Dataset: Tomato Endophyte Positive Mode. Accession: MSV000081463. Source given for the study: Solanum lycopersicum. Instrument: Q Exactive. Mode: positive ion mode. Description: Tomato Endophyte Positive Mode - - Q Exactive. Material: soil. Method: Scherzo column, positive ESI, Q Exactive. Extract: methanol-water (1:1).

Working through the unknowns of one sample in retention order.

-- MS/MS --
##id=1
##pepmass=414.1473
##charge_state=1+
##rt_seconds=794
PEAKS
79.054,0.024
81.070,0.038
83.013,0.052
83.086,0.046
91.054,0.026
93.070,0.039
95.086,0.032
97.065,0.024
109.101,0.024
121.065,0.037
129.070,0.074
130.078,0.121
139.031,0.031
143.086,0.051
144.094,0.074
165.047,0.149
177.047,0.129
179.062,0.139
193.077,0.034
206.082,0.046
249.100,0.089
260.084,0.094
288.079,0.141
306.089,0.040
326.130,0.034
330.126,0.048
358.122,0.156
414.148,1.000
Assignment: Ion formula probably C23H25ClNO4+. Estimated probability 0.64.
Peaks:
  79.054 C6H7+
  81.070 C6H9+
  83.013 C4H3O2+
  83.086 C6H11+
  91.054 C7H7+
  93.070 C7H9+
  95.086 C7H11+
  97.065 C6H9O+
  109.101 C8H13+
  121.065 C8H9O+
  129.070 C10H9+
  130.078 C10H10+•
  139.031 C8H8Cl+
  143.086 C11H11+
  144.094 C11H12+•
  165.047 C10H10Cl+
  177.047 C11H10Cl+
  179.062 C11H12Cl+
  193.077 C12H14Cl+
  206.082 C11H12NO3+
  249.100 C13H15NO4+•
  260.084 C15H15ClNO+
  288.079 C16H15ClNO2+
  306.089 C16H17ClNO3+
  326.130 C20H21ClNO+
  330.126 C19H21ClNO2+
  358.122 C20H21ClNO3+
  414.148 precursor

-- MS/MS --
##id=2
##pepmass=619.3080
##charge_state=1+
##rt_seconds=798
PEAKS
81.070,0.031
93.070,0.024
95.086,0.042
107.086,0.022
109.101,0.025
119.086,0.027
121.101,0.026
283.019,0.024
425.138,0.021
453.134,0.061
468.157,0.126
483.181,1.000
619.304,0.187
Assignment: Tentative formulas, best first: C40H43O6+ 0.10.

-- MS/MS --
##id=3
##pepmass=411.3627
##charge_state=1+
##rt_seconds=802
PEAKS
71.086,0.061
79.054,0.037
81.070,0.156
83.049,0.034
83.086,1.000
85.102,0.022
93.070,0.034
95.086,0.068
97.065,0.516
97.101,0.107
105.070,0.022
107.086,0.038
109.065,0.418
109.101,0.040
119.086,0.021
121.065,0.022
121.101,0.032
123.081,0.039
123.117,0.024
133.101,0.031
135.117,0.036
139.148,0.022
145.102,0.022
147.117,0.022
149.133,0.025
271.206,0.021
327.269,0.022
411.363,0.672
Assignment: [M+H]+ of C29H46O; best candidate, uncertain: Stigmasta-4,22-dien-3-one, CCC(C=CC(C)C1CCC2C3CCC4=CC(=O)CCC4(C)C3CCC12C)C(C)C. Estimated probability 0.55.
Peaks:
  71.086 C5H11+
  81.070 C6H9+
  83.086 C6H11+
  95.086 C7H11+
  97.065 C6H9O+
  97.101 C7H13+
  109.065 C7H9O+
  411.363 precursor
Chance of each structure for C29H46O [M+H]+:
  Stigmasta-4,22-dien-3-one, CCC(C=CC(C)C1CCC2C3CCC4=CC(=O)CCC4(C)C3CCC12C)C(C)C 0.55
  none of these 0.45
